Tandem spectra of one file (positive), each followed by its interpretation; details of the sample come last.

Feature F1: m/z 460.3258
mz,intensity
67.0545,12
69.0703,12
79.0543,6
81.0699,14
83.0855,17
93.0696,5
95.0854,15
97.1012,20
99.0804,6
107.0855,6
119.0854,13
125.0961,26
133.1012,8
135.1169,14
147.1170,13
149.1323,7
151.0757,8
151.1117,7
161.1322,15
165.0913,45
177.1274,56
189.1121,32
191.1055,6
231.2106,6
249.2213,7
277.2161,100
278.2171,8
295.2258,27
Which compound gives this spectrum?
Small ions: 161.1322 C12H17+, 151.1117 C10H15O+, 149.1323 C11H17+, 147.1170 C11H15+, 135.1169 C10H15+, 133.1012 C10H13+, 125.0961 C8H13O+, 119.0854 C9H11+, 107.0855 C8H11+, 99.0804 C6H11O+, 97.1012 C7H13+, 95.0854 C7H11+, 93.0696 C7H9+, 83.0855 C6H11+, 81.0699 C6H9+, 79.0543 C6H7+, 69.0703 C5H9+, 67.0545 C5H7+. No confident formula. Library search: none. Retention time: 375 s.

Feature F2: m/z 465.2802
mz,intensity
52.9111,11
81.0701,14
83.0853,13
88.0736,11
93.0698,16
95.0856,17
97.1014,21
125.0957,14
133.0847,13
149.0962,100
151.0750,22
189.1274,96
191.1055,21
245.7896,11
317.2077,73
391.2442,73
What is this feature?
Small ions: 149.0962 C10H13O+, 97.1014 C7H13+, 95.0856 C7H11+, 93.0698 C7H9+, 83.0853 C6H11+, 81.0701 C6H9+. No confident formula. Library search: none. Retention time: 375 s.

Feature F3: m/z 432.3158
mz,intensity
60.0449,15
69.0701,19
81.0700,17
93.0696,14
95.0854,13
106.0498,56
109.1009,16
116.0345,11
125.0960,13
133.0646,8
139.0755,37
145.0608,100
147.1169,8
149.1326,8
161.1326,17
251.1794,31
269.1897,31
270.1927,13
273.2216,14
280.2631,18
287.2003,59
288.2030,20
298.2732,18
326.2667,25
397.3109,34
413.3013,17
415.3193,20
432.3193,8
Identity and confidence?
Small ions: 161.1326 C12H17+, 149.1326 C11H17+, 147.1169 C11H15+, 145.0608 C5H9N2O3+, 125.0960 C8H13O+, 116.0345 C4H6NO3+, 109.1009 C8H13+, 106.0498 C3H8NO3+, 95.0854 C7H11+, 93.0696 C7H9+, 81.0700 C6H9+, 69.0701 C5H9+, 60.0449 C2H6NO+. No confident formula. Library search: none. Retention time: 376 s.

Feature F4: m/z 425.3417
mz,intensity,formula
59.0497,6,C3H7O+
81.0699,23,C6H9+
90.9767,100,
95.0854,20,C7H11+
107.0854,17,C8H11+
109.1011,21,C8H13+
119.0853,8,C9H11+
121.1010,25,C9H13+
123.1165,9,C9H15+
133.1014,8,C10H13+
135.1169,20,C10H15+
147.1170,9,C11H15+
149.0963,32,C10H13O+
149.1323,10,C11H17+
151.0753,7,C9H11O2+
159.1167,9,C12H15+
161.1326,10,C12H17+
165.0912,51,C10H13O2+
175.1478,18,C13H19+
177.1631,18,C13H21+
189.1276,18,C13H17O+
189.1635,6,C14H21+
201.1641,11,C15H21+
203.1804,8,C15H23+
220.9350,60,
288.9225,36,
407.3264,7,
425.3412,21,C29H45O2+ (precursor)
Which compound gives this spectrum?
Ion formula probably C29H45O2+. Retention time: 378 s.

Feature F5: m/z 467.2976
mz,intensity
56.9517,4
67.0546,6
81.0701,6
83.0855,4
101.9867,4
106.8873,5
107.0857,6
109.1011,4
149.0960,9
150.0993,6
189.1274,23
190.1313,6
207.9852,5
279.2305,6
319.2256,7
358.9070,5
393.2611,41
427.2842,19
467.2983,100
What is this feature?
Small ions: 109.1011 C8H13+, 107.0857 C8H11+, 83.0855 C6H11+, 81.0701 C6H9+, 67.0546 C5H7+. No confident formula. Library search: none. Retention time: 382 s.

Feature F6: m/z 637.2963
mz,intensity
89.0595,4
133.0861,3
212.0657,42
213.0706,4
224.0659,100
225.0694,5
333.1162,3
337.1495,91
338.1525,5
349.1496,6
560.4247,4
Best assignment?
Formula candidates: C34H46NaO10+ (86% of fragment height). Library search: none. Retention time: 385 s.

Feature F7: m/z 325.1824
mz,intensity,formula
69.0702,6,C5H9+
71.0858,42,C5H11+
81.0699,8,C6H9+
95.0854,7,C7H11+
97.0109,8,C5H5S+
99.0803,26,C6H11O+
113.9642,7,
195.0821,8,
209.0994,100,C12H17OS+
307.1730,10,C18H27O2S+ loss of H2O
325.1826,19,C18H29O3S+ (precursor)
Best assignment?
Likely formula C18H28O3S ([M+H]+, ion C18H29O3S+). Retention time: 395 s.
Possible structures for C18H28O3S [M+H]+ (probability): 0.13 CCCCCC(=O)c1ccc(CCCCCCCC(=O)O)s1 (in silico); 0.87 not listed

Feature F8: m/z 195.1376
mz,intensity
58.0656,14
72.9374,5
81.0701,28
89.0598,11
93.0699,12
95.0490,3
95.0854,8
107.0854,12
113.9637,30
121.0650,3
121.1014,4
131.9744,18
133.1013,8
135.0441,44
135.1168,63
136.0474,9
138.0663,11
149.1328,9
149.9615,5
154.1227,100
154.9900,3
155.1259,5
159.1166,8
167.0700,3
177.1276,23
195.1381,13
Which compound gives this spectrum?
Likely formula C12H18O2 ([M+H]+, ion C12H19O2+). Retention time: 402 s.

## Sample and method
Source: Homo sapiens
MS platform: Q Exactive
Preparation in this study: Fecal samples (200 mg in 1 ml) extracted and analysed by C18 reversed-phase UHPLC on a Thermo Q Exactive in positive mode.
Material: stool
Method: C18 RP UHPLC positive, Q Exactive
Treatment: stored dry (no buffer)
Study: Neurogerm Core buffer-stored samples.
Keywords: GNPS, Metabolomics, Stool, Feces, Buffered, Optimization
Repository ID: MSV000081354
